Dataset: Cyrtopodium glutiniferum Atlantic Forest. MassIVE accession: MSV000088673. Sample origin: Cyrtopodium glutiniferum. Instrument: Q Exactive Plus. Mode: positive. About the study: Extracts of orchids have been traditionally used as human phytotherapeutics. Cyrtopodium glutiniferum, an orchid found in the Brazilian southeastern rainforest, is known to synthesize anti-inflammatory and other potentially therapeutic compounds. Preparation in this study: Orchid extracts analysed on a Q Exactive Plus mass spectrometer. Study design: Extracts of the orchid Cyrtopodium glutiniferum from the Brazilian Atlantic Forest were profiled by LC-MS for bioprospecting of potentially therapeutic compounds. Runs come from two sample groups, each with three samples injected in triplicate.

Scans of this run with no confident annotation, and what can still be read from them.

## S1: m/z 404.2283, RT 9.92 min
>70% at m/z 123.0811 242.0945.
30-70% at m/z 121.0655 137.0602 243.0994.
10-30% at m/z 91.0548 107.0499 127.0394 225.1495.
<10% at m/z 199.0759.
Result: By mass alone: 127.0394 C6H7O3+, 123.0811 C8H11O+, 121.0655 C8H9O+, 107.0499 C7H7O+, 91.0548 C7H7+.

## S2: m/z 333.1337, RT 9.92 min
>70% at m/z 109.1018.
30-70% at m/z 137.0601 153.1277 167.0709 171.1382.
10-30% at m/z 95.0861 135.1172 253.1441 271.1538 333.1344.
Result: Likely formula C18H20O6 ([M+H]+, ion C18H21O6+). Confidence 0.74.
Peak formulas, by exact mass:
- 333.1344 precursor
- 167.0709 C9H11O3+
- 153.1277 C10H17O+
- 137.0601 C8H9O2+
- 135.1172 C10H15+
- 109.1018 C8H13+
- 95.0861 C7H11+

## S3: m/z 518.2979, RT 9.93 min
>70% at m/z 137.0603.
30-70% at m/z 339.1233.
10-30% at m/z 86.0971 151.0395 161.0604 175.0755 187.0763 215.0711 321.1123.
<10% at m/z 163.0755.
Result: Likely formula C26H39N5O6 ([M+H]+, ion C26H40N5O6+). Class: Polypeptides. A better scan would help confirm this. Confidence 0.90.
Peak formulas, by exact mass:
- 215.0711 C13H11O3+
- 187.0763 C12H11O2+
- 175.0755 C11H11O2+
- 163.0755 C10H11O2+
- 161.0604 C10H9O2+
- 151.0395 C8H7O3+
- 137.0603 C8H9O2+
- 86.0971 C5H12N+

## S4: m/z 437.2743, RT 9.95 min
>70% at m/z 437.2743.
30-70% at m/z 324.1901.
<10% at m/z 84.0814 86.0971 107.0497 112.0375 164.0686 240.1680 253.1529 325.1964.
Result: Composition C20H38N4NaO5+; not identified further. This ion alone may not settle the call.

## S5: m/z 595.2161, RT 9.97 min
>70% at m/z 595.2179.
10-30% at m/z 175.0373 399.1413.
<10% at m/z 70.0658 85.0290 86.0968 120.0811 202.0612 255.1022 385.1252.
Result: By mass alone: 120.0811 C8H10N+, 86.0968 C5H12N+, 85.0290 C4H5O2+, 70.0658 C4H8N+.

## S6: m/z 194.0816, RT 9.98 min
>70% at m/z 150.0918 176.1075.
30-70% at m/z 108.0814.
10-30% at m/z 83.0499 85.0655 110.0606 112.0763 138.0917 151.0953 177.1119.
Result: Best ion formula, uncertain: C10H12NO3+. Confidence 0.79.
Peak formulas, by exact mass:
- 150.0918 C9H12NO+ loss of CO2
- 138.0917 C8H12NO+ loss of C2O2
- 112.0763 C6H10NO+ loss of C4H2O2
- 110.0606 C6H8NO+ loss of C4H4O2
- 108.0814 C7H10N+ loss of C3H2O3
- 85.0655 C5H9O+
- 83.0499 C5H7O+

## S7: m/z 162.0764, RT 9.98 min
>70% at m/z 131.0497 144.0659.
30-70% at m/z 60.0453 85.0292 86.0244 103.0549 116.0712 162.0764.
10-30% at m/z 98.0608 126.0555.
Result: Composition C6H12NO4+; not identified further. Confidence 1.00.
Possible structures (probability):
- 2-amino-3,4,5,6-tetrahydroxyhexanal, NC(C=O)C(O)C(O)C(O)CO as [M+H-H2O]+ 0.11
- Glucosamine, NC1C(O)OC(CO)C(O)C1O as [M+H-H2O]+ 0.05
- 3-amino-2,3-dideoxy-scyllo-inosose, NC1CC(=O)C(O)C(O)C1O as [M+H]+ 0.03
- none of these 0.81
Peak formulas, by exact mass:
- 162.0764 precursor
- 144.0659 C6H10NO3+ loss of H2O
- 126.0555 C6H8NO2+ loss of 2 H2O
- 116.0712 C5H10NO2+ loss of CH2O2
- 98.0608 C5H8NO+ loss of CH2O2 + H2O
- 86.0244 C3H4NO2+ loss of C3H8O2
- 85.0292 C4H5O2+ loss of C2H7NO2
- 60.0453 C2H6NO+

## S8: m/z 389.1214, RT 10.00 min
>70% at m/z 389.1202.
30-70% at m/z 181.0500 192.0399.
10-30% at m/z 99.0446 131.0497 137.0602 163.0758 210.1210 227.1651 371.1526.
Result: By mass alone: 99.0446 C5H7O2+.

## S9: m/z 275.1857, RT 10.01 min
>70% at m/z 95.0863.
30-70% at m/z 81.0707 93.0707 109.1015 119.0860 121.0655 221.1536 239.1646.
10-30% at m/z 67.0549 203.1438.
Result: Likely formula C14H26O5 ([M+H]+, ion C14H27O5+). Confidence 0.85.
Peak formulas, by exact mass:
- 239.1646 C14H23O3+ loss of 2 H2O
- 203.1438 C14H19O+ loss of H8O4
- 121.0655 C8H9O+
- 119.0860 C9H11+
- 109.1015 C8H13+
- 95.0863 C7H11+
- 93.0707 C7H9+
- 81.0707 C6H9+
- 67.0549 C5H7+

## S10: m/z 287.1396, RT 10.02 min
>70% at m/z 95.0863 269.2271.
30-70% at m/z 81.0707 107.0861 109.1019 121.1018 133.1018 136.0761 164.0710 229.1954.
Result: Composition C16H19N2O3+; not identified further. A better scan would help confirm this. Confidence 0.97.
Peak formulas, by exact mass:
- 164.0710 C9H10NO2+
- 136.0761 C8H10NO+
- 133.1018 C10H13+
- 121.1018 C9H13+
- 109.1019 C8H13+
- 107.0861 C8H11+
- 95.0863 C7H11+
- 81.0707 C6H9+

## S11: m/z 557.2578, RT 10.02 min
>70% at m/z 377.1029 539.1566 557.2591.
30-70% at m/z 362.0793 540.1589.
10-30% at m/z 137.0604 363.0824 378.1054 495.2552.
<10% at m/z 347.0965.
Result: By mass alone: 137.0604 C8H9O2+.

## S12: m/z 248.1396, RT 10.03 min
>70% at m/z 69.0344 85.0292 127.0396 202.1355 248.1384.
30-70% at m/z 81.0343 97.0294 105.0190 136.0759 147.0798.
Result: Precursor loses CH2O2 to 202.1355. By mass alone: 97.0294 C5H5O2+, 85.0292 C4H5O2+, 81.0343 C5H5O+, 69.0344 C4H5O+.

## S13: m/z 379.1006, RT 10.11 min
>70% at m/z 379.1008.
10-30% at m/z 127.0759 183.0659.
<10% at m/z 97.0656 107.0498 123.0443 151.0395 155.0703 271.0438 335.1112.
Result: Likely formula C16H20O9 ([M+Na]+, ion C16H20NaO9+). This ion alone may not settle the call. Confidence 0.87.
Peak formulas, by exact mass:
- 379.1008 precursor
- 335.1112 C15H20NaO7+ loss of CO2
- 271.0438 C9H12NaO8+
- 183.0659 C9H11O4+
- 155.0703 C8H11O3+
- 151.0395 C8H7O3+
- 127.0759 C7H11O2+
- 123.0443 C7H7O2+
- 107.0498 C7H7O+
- 97.0656 C6H9O+

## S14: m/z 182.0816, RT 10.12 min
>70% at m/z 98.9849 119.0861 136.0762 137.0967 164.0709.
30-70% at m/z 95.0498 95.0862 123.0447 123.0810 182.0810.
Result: Likely formula C9H11NO3 ([M+H]+, ion C9H12NO3+). Confidence 0.78.
Peak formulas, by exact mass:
- 182.0810 precursor
- 164.0709 C9H10NO2+ loss of H2O
- 136.0762 C8H10NO+ loss of CH2O2
- 123.0810 C8H11O+ loss of CHNO2
- 123.0447 C7H7O2+ loss of C2H5NO
- 95.0862 C7H11+ loss of C2HNO3
- 95.0498 C6H7O+ loss of C3H5NO2

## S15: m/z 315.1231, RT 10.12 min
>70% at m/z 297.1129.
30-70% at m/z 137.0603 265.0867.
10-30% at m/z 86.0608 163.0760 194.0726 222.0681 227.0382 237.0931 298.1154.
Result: Likely formula C18H18O5 ([M+H]+, ion C18H19O5+). Confidence 0.82.
Peak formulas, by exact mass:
- 297.1129 C18H17O4+ loss of H2O
- 265.0867 C17H13O3+ loss of CH6O2
- 237.0931 C16H13O2+ loss of C2H6O3
- 222.0681 C15H10O2+•
- 163.0760 C10H11O2+
- 137.0603 C8H9O2+

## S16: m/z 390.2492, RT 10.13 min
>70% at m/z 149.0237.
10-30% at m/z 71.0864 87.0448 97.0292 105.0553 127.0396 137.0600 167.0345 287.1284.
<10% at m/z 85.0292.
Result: Best ion formula, uncertain: C19H36NO7+. Confidence 0.54.
Peak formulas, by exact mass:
- 167.0345 C8H7O4+
- 149.0237 C8H5O3+
- 137.0600 C8H9O2+
- 127.0396 C6H7O3+
- 105.0553 C4H9O3+
- 97.0292 C5H5O2+
- 87.0448 C4H7O2+
- 85.0292 C4H5O2+
- 71.0864 C5H11+

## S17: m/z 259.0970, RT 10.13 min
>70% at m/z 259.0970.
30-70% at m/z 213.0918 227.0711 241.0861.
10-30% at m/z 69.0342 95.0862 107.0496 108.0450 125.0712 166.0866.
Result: Composition C15H15O4+; not identified further. Confidence 1.00.
Possible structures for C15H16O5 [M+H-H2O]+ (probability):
- Lactucin, C=C1C(=O)OC2C3C(CO)=CC(=O)C3=C(C)CC(O)C12 0.24
- none of these 0.76
Peak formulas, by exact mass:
- 259.0970 precursor
- 227.0711 C14H11O3+ loss of CH4O
- 213.0918 C14H13O2+ loss of CH2O2
- 107.0496 C7H7O+
- 95.0862 C7H11+
- 69.0342 C4H5O+

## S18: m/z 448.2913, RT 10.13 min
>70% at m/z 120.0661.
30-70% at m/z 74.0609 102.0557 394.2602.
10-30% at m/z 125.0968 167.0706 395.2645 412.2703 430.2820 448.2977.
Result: Likely formula C22H41NO8 ([M+H]+, ion C22H42NO8+). A better scan would help confirm this. Confidence 0.77.
Peak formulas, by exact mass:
- 448.2977 precursor
- 430.2820 C22H40NO7+ loss of H2O
- 412.2703 C22H38NO6+ loss of 2 H2O
- 394.2602 C22H36NO5+ loss of 3 H2O
- 167.0706 C9H11O3+
- 125.0968 C8H13O+
- 120.0661 C4H10NO3+
- 102.0557 C4H8NO2+
- 74.0609 C3H8NO+

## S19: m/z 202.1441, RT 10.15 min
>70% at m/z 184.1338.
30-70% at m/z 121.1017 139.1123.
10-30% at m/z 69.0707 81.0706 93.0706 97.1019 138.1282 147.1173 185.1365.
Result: [M+H]+ of C10H19NO3; best candidate, uncertain: 10-amino-10-oxodecanoic acid, NC(=O)CCCCCCCCC(=O)O. Class: Fatty Acyls. Confidence 0.57.
Possible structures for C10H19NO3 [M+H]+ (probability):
- 10-amino-10-oxodecanoic acid, NC(=O)CCCCCCCCC(=O)O 0.57
- 8-amino-3,6-dimethyl-8-oxooctanoic acid, CC(CCC(C)CC(=O)O)CC(N)=O 0.08
- none of these 0.35
Peak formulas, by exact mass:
- 184.1338 C10H18NO2+ loss of H2O
- 139.1123 C9H15O+ loss of CH5NO2
- 138.1282 C9H16N+ loss of CH2O2 + H2O
- 121.1017 C9H13+ loss of CH7NO3
- 97.1019 C7H13+
- 93.0706 C7H9+
- 81.0706 C6H9+
- 69.0707 C5H9+

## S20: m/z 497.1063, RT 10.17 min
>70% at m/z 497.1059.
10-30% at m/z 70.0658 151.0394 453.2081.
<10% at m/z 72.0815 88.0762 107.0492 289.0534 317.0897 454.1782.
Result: By mass alone: 151.0394 C8H7O3+, 88.0762 C4H10NO+, 72.0815 C4H10N+, 70.0658 C4H8N+.

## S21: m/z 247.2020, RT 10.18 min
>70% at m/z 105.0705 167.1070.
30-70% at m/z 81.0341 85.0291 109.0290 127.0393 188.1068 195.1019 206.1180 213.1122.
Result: Not annotated.

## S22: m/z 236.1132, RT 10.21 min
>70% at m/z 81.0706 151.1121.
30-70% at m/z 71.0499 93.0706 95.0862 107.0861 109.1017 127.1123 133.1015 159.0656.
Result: Best ion formula, uncertain: C9H18NO6+. This spectrum alone may not be enough to confirm it. Confidence 0.70.
Possible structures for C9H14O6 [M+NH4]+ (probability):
- triacetin, CC(=O)OCC(COC(C)=O)OC(C)=O 0.37
- 1,1-diacetyloxypropan-2-yl acetate, CC(=O)OC(C)C(OC(C)=O)OC(C)=O 0.08
- none of these 0.55
Peak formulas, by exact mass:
- 159.0656 C7H11O4+ loss of C2H7NO2
- 127.1123 C8H15O+
- 109.1017 C8H13+
- 107.0861 C8H11+
- 95.0862 C7H11+
- 93.0706 C7H9+
- 81.0706 C6H9+
- 71.0499 C4H7O+

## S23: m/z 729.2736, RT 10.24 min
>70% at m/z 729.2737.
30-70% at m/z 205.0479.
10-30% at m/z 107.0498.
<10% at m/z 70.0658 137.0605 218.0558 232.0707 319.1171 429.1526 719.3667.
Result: By mass alone: 137.0605 C8H9O2+, 107.0498 C7H7O+, 70.0658 C4H8N+.

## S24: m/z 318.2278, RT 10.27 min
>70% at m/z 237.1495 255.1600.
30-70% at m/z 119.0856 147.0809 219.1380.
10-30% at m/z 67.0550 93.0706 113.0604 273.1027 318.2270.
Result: Likely formula C16H28O5 ([M+NH4]+, ion C16H32NO5+). Confidence 0.77.
Peak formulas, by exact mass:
- 318.2270 precursor
- 255.1600 C14H23O4+ loss of C2H9NO
- 237.1495 C14H21O3+ loss of C2H11NO2
- 147.0809 C10H11O+
- 119.0856 C9H11+
- 113.0604 C6H9O2+
- 93.0706 C7H9+
- 67.0550 C5H7+

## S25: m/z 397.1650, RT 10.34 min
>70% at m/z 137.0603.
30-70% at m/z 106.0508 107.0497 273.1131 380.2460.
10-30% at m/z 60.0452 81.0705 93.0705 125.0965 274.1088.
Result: Likely formula C23H24O6 ([M+H]+, ion C23H25O6+). Confidence 0.77.
Peak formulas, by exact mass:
- 273.1131 C16H17O4+
- 137.0603 C8H9O2+
- 125.0965 C8H13O+
- 107.0497 C7H7O+
- 93.0705 C7H9+
- 81.0705 C6H9+

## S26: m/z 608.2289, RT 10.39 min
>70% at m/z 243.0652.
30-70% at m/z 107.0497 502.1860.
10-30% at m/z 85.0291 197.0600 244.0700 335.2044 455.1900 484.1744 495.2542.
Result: By mass alone: 107.0497 C7H7O+, 85.0291 C4H5O2+.

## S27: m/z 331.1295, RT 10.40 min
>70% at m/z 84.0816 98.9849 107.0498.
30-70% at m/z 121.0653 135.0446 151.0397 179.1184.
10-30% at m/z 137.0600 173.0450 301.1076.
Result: By mass alone: 121.0653 C8H9O+, 107.0498 C7H7O+, 84.0816 C5H10N+.

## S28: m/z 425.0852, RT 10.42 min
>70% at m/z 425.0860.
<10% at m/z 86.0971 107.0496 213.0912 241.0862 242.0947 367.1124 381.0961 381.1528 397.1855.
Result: Precursor loses CO2 to 381.0961. By mass alone: 107.0496 C7H7O+, 86.0971 C5H12N+.

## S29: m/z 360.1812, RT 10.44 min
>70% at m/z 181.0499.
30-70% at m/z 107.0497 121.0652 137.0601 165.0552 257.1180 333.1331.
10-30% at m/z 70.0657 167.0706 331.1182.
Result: By mass alone: 121.0652 C8H9O+, 107.0497 C7H7O+, 70.0657 C4H8N+.

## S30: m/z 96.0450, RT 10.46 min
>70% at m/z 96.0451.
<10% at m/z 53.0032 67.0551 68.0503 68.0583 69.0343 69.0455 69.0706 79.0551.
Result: Precursor loses HCN to 69.0343, CO to 68.0503. By mass alone: 69.0343 C4H5O+, 68.0503 C4H6N+.

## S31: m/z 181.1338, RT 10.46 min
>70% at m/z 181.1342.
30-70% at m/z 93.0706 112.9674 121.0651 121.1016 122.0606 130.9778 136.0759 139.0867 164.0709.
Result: Likely formula C10H16N2O ([M+H]+, ion C10H17N2O+). Confidence 0.85.
Possible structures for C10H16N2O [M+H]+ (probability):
- Rilmenidine, C1COC(NC(C2CC2)C2CC2)=N1 0.24
- none of these 0.76
Peak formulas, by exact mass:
- 181.1342 precursor
- 139.0867 C7H11N2O+ loss of C3H6
- 136.0759 C8H10NO+ loss of C2H7N
- 122.0606 C7H8NO+ loss of C3H9N
- 121.1016 C9H13+ loss of CH4N2O
- 121.0651 C8H9O+ loss of C2H8N2
- 93.0706 C7H9+ loss of C3H8N2O

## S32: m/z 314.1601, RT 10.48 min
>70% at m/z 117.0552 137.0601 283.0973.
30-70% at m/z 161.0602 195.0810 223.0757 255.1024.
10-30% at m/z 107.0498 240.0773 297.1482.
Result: Likely formula C15H20O6 ([M+NH4]+, ion C15H24NO6+). Confidence 0.96.
Possible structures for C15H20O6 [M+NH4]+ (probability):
- COc1cc(C=CCO)ccc1OC(CO)COC(C)=O (in silico) 0.12
- none of these 0.88
Peak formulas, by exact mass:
- 195.0810 C14H11O+
- 161.0602 C10H9O2+
- 137.0601 C8H9O2+
- 117.0552 C5H9O3+
- 107.0498 C7H7O+

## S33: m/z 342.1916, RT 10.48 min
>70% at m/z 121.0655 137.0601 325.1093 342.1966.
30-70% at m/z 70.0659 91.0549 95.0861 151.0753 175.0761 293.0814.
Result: By mass alone: 121.0655 C8H9O+, 95.0861 C7H11+, 91.0549 C7H7+, 70.0659 C4H8N+.

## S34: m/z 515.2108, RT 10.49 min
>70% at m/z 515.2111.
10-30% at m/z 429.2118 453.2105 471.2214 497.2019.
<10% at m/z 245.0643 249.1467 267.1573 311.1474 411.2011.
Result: Precursor loses H2O to 497.2019, C3H2O3 to 429.2118.
